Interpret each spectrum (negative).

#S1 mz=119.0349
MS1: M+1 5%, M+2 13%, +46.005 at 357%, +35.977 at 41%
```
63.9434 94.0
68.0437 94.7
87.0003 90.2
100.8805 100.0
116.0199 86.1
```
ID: Tentative composition C4H7O4-. Much of the strong signal is not assigned to this ion. Retention 53 s. Collision energy 30.

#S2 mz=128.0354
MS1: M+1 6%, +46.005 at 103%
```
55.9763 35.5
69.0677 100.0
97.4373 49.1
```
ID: The ion is C5H6NO3-. A better scan would help confirm this. Much of the strong signal is not assigned to this ion. Retention 54 s. Collision energy 30.

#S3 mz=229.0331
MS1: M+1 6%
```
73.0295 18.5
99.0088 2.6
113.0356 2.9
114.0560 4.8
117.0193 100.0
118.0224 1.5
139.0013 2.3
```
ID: Likely formula C7H12O7 ([M+Na-2H]-, ion C7H10NaO7-). Another ion of the same compound would help confirm this. Retention 54 s. Collision energy 30.
Annotated peaks: m/z 117.0193 C4H5O4-; m/z 73.0295 C3H5O2-

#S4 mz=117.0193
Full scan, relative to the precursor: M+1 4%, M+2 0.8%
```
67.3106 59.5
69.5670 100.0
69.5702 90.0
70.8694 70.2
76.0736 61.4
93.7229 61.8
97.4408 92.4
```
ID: The ion is C4H5O4-. A better scan would help confirm this. Much of the strong signal is not assigned to this ion. Retention 55 s. Collision energy 30.

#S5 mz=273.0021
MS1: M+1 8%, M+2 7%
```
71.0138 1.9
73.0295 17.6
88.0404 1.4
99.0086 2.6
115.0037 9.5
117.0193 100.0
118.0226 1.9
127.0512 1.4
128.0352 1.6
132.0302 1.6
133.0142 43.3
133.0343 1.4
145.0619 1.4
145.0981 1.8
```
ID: Ranked ion formulas (unconfirmed): C6H10O10P- (score 0.70, explains 68%). Top candidate: [M-H]- of C6H11O10P. If C6H10O10P-: peaks explained: 133.0142 C4H5O5-, 117.0193 C4H5O4-, 115.0037 C4H3O4-, 73.0295 C3H5O2-. Retention 56 s. Collision energy 30.

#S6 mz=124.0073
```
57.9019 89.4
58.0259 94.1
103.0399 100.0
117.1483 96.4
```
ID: Tentative composition C2H6NO3S-. Much of the strong signal is not assigned to this ion. Retention 57 s. Collision energy 30.

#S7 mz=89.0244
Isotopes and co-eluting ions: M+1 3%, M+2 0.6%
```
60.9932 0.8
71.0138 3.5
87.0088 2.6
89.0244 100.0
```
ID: Tentatively Lactic acid, CC(O)C(=O)O or a related isomer (C3H6O3, [M-H]-). Retention 57 s. Collision energy 30.
Annotated peaks: m/z 89.0244 C3H5O3- precursor; m/z 71.0138 C3H3O2- loss of H2O; m/z 60.9932 CHO3- loss of C2H4
Chance of each structure for C3H6O3 [M-H]-: Lactic acid, CC(O)C(=O)O (0.43); Dihydroxyacetone, O=C(CO)CO (0.06); something else (0.51)

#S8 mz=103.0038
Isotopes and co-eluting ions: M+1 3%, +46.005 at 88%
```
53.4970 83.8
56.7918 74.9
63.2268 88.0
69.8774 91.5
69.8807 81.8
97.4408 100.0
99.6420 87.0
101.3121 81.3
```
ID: Tentative composition C3H3O4-. Possibly formed in the source. Much of the strong signal is not assigned to this ion. Retention 59 s. Collision energy 30.

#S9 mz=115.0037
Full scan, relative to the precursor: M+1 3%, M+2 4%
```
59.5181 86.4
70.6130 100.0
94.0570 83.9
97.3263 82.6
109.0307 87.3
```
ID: The ion is C4H3O4-. A better scan would help confirm this. Much of the strong signal is not assigned to this ion. Retention 60 s. Collision energy 30.

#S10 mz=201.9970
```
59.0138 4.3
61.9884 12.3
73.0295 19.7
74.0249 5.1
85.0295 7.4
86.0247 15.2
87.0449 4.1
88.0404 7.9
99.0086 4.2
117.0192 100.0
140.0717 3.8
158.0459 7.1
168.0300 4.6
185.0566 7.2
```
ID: Small ions: 74.0249 C2H4NO2-. The spectrum may be mixed. Retention 61 s. Collision energy 30.

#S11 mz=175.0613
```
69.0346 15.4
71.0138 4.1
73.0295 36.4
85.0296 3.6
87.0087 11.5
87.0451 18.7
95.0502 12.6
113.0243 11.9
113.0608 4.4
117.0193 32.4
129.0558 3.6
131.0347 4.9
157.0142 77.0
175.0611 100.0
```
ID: Likely formula C7H12O5 ([M-H]-, ion C7H11O5-). The spectrum may be mixed. Retention 62 s. Collision energy 30.
Annotated peaks: m/z 175.0611 C7H11O5- precursor; m/z 131.0347 C5H7O4- loss of C2H4O; m/z 129.0558 C6H9O3- loss of CH2O2; m/z 117.0193 C4H5O4- loss of C3H6O; m/z 113.0608 C6H9O2- loss of CH2O3; m/z 113.0243 C5H5O3- loss of C2H6O2; m/z 95.0502 C6H7O- loss of CH4O4; m/z 87.0451 C4H7O2- loss of C3H4O3; m/z 87.0087 C3H3O3- loss of C4H8O2; m/z 85.0296 C4H5O2- loss of C3H6O3; m/z 73.0295 C3H5O2-; m/z 71.0138 C3H3O2-; m/z 69.0346 C4H5O-
Chance of each structure for C7H12O5 [M-H]-: 1,3,4-trihydroxycyclohexane-1-carboxylic acid, O=C(O)C1(O)CCC(O)C(O)C1 (in silico) (0.06); 4,5-dihydroxy-6-methyloxane-2-carboxylic acid, CC1OC(C(=O)O)CC(O)C1O (0.04); 1,3,5-trihydroxycyclohexane-1-carboxylic acid, O=C(O)C1(O)CC(O)CC(O)C1 (in silico) (0.03); something else (0.87)

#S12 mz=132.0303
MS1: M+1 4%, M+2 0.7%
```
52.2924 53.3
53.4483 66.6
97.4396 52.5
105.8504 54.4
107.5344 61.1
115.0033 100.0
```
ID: The ion is C4H6NO4-. A better scan would help confirm this. Much of the strong signal is not assigned to this ion. Retention 63 s. Collision energy 30.

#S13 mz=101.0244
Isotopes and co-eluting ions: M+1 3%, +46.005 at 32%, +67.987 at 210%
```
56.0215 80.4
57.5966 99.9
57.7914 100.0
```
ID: The ion is C4H5O3-. A better scan would help confirm this. Much of the strong signal is not assigned to this ion. Retention 63 s. Collision energy 30.

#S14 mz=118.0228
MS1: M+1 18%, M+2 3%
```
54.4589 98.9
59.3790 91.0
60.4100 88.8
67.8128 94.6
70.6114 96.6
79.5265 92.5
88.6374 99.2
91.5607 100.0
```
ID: Tentative composition C4H5O4-. The selected precursor is its M+1 isotope peak. Retention 66 s. Collision energy 30.

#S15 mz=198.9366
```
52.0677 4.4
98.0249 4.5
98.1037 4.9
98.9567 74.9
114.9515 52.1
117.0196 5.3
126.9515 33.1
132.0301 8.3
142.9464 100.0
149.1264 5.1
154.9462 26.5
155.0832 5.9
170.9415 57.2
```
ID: Likely inorganic or metal-containing ion. Retention 66 s. Collision energy 30.

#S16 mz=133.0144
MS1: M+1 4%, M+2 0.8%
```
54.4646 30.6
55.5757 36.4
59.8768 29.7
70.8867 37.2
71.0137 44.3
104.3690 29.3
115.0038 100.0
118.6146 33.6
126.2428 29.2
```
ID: Tentatively Malic acid, O=C(O)CC(O)C(=O)O or a related isomer (C4H6O5, [M-H]-). Much of the strong signal is not assigned to this ion. Retention 67 s. Collision energy 30.

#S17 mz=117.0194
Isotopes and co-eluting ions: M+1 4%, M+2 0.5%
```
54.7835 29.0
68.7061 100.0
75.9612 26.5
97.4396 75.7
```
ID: The ion is C4H5O4-. A better scan would help confirm this. Much of the strong signal is not assigned to this ion. Retention 70 s. Collision energy 30.

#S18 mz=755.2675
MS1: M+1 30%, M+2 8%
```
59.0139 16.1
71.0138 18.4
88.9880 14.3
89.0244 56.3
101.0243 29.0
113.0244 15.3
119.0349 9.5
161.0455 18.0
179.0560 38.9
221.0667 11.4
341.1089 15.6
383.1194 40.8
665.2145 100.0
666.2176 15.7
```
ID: Small ions: 161.0455 C6H9O5-, 119.0349 C4H7O4-, 113.0244 C5H5O3-, 101.0243 C4H5O3-, 89.0244 C3H5O3-, 71.0138 C3H3O2-, 59.0139 C2H3O2-. Often a marker: 161.0455 (hexose fragment), 113.0244 (hexuronic acid or hexose fragment), 89.0244 (lactate); isomers are possible. Ranked ion formulas (unconfirmed): C35H48O16P- (score 0.36, explains 97%). Retention 76 s. Collision energy 30.

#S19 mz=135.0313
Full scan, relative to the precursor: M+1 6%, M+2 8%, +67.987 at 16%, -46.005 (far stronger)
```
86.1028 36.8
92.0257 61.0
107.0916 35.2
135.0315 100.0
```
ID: The ion is C5H3N4O-. Retention 77 s. Collision energy 30.

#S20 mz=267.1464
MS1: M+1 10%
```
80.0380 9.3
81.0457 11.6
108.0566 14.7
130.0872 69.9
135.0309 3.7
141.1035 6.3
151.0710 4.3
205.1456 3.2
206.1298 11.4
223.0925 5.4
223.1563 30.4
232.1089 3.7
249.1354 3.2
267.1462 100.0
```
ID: Tentatively Histidinyl-Isoleucine, CCC(C)C(NC(=O)C(N)Cc1c[nH]cn1)C(=O)O or a related isomer (C12H20N4O3, [M-H]-). Class: Carboxylic acids and derivatives. Retention 80 s. Collision energy 30.
Annotated peaks: m/z 267.1462 C12H19N4O3- precursor; m/z 249.1354 C12H17N4O2- loss of H2O; m/z 232.1089 C12H14N3O2- loss of H2O + NH3; m/z 223.1563 C11H19N4O- loss of CO2; m/z 206.1298 C11H16N3O- loss of CH3NO2; m/z 205.1456 C11H17N4- loss of CH2O3; m/z 141.1035 C7H13N2O-; m/z 135.0309 C5H3N4O-; m/z 130.0872 C6H12NO2-; m/z 108.0566 C5H6N3-; m/z 81.0457 C4H5N2-; m/z 80.0380 C4H4N2-•
Chance of each structure for C12H20N4O3 [M-H]-: Histidinyl-Leucine, CC(C)CC(NC(=O)C(N)Cc1c[nH]cn1)C(=O)O (0.11); Histidinyl-Isoleucine, CCC(C)C(NC(=O)C(N)Cc1c[nH]cn1)C(=O)O (0.08); something else (0.81)

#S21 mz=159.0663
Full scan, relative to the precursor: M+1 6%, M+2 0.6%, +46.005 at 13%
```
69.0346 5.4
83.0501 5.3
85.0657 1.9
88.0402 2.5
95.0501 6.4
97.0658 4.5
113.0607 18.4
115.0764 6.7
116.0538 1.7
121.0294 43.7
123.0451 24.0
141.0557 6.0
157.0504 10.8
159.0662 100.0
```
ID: The ion is C7H11O4-. Retention 80 s. Collision energy 30.
Annotated peaks: m/z 159.0662 C7H11O4- precursor; m/z 141.0557 C7H9O3- loss of H2O; m/z 123.0451 C7H7O2- loss of 2 H2O; m/z 115.0764 C6H11O2- loss of CO2; m/z 113.0607 C6H9O2- loss of CH2O2; m/z 97.0658 C6H9O- loss of CH2O3; m/z 95.0501 C6H7O- loss of CH2O2 + H2O; m/z 85.0657 C5H9O- loss of C2H2O3; m/z 83.0501 C5H7O- loss of C2H4O3; m/z 69.0346 C4H5O- loss of C3H6O3

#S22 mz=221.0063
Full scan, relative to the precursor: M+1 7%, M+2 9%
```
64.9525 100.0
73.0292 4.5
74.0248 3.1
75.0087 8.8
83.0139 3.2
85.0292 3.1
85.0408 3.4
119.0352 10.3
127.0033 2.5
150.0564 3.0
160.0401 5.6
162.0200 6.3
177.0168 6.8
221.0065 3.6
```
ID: Likely inorganic or metal-containing ion. Retention 82 s. Collision energy 30.

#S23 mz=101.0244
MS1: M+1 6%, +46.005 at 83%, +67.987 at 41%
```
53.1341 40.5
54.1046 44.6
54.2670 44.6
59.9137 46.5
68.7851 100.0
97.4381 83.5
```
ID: Tentative composition C4H5O3-. A better scan would help confirm this. Much of the strong signal is not assigned to this ion. Retention 83 s. Collision energy 30.

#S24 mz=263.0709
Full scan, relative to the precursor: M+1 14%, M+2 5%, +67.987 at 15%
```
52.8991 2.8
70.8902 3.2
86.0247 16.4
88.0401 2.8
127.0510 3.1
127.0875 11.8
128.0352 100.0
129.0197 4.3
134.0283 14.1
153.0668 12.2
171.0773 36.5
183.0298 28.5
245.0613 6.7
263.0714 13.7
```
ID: Likely Glutamyl-S-methylcysteine, CSCC(NC(=O)CCC(N)C(=O)O)C(=O)O (C9H16N2O5S, [M-H]-). Class: Carboxylic acids and derivatives. Retention 83 s. Collision energy 30.
Annotated peaks: m/z 263.0714 C9H15N2O5S- precursor; m/z 183.0298 C8H7O5- loss of CH8N2S; m/z 171.0773 C7H11N2O3- loss of C2H4O2S; m/z 153.0668 C7H9N2O2-; m/z 134.0283 C4H8NO2S- (*NC(CSC)C(=O)O); m/z 129.0197 C5H5O4-; m/z 128.0352 C5H6NO3- (*C(=O)CCC(N)C(=O)O); m/z 127.0875 C6H11N2O-; m/z 86.0247 C3H4NO2-
Chance of each structure for C9H16N2O5S [M-H]-: Glutamyl-S-methylcysteine, CSCC(NC(=O)CCC(N)C(=O)O)C(=O)O (0.72); something else (0.28)

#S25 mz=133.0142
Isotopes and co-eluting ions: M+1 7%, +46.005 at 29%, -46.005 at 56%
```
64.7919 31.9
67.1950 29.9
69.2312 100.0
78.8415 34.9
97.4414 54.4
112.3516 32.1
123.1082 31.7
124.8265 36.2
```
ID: The ion is C4H5O5-. A better scan would help confirm this. Much of the strong signal is not assigned to this ion. Retention 83 s. Collision energy 30.

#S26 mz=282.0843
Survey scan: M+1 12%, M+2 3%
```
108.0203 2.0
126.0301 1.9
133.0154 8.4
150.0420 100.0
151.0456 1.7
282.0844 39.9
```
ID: Tentatively Guanosine, Nc1nc2c(ncn2C2OC(CO)C(O)C2O)c(=O)[nH]1 (C10H13N5O5, [M-H]-). Class: Purine nucleosides. Retention 83 s. Collision energy 30.
Annotated peaks: m/z 282.0844 C10H12N5O5- precursor; m/z 150.0420 C5H4N5O-
Chance of each structure for C10H13N5O5 [M-H]-: Guanosine, Nc1nc2c(ncn2C2OC(CO)C(O)C2O)c(=O)[nH]1 (0.65); Crotonoside, Nc1nc(O)nc2c1ncn2C1OC(CO)C(O)C1O (0.06); something else (0.29)

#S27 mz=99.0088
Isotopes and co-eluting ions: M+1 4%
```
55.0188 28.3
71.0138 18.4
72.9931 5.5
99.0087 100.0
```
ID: Likely formula C4H4O3 ([M-H]-, ion C4H3O3-). Retention 84 s. Collision energy 30.
Annotated peaks: m/z 99.0087 C4H3O3- precursor; m/z 72.9931 C2HO3- loss of C2H2; m/z 71.0138 C3H3O2- loss of CO; m/z 55.0188 C3H3O- loss of CO2
Chance of each structure for C4H4O3 [M-H]-: Succinic anhydride, O=C1CCC(=O)O1 (0.21); 2-hydroxybut-3-ynoic acid, C#CC(O)C(=O)O (0.12); something else (0.67)

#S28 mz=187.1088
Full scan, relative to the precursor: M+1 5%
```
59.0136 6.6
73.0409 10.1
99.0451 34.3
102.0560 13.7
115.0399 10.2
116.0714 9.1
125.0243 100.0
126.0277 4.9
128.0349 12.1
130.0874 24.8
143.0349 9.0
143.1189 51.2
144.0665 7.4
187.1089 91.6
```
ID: The ion is C8H15N2O3-. Class: Carboxylic acids and derivatives. Possibly formed in the source. Retention 84 s. Collision energy 30.
Annotated peaks: m/z 187.1089 C8H15N2O3- precursor; m/z 144.0665 C6H10NO3- loss of C2H5N; m/z 143.1189 C7H15N2O- loss of CO2; m/z 130.0874 C6H12NO2- loss of C2H3NO; m/z 128.0349 C5H6NO3- loss of C3H9N; m/z 116.0714 C5H10NO2- loss of C3H5NO; m/z 115.0399 C5H7O3- loss of C3H8N2; m/z 102.0560 C4H8NO2- loss of C4H7NO; m/z 99.0451 C5H7O2- loss of C3H8N2O; m/z 73.0409 C2H5N2O-; m/z 59.0136 C2H3O2-

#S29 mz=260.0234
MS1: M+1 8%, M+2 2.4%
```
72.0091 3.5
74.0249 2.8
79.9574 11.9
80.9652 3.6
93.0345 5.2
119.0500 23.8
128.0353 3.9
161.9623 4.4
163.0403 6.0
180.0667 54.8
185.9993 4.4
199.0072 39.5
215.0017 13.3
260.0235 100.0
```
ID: Likely tyrosine O-sulfate, NC(Cc1ccc(OS(=O)(=O)O)cc1)C(=O)O (C9H11NO6S, [M-H]-). Retention 84 s. Collision energy 30.
Annotated peaks: m/z 260.0235 C9H10NO6S- precursor; m/z 215.0017 C8H7O5S- loss of CH3NO; m/z 199.0072 C8H7O4S- loss of CH3NO2; m/z 180.0667 C9H10NO3- (*Oc1ccc(CC(N)C(=O)O)cc1); m/z 163.0403 C9H7O3- loss of H3NO3S; m/z 128.0353 C5H6NO3-; m/z 119.0500 C8H7O-; m/z 93.0345 C6H5O-; m/z 80.9652 HO3S-; m/z 74.0249 C2H4NO2- glycinate; m/z 72.0091 C2H2NO2-
Chance of each structure for C9H11NO6S [M-H]-: tyrosine O-sulfate, NC(Cc1ccc(OS(=O)(=O)O)cc1)C(=O)O (0.76); something else (0.24)

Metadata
Acquired on: Thermo Scientific Q Exactive Plus
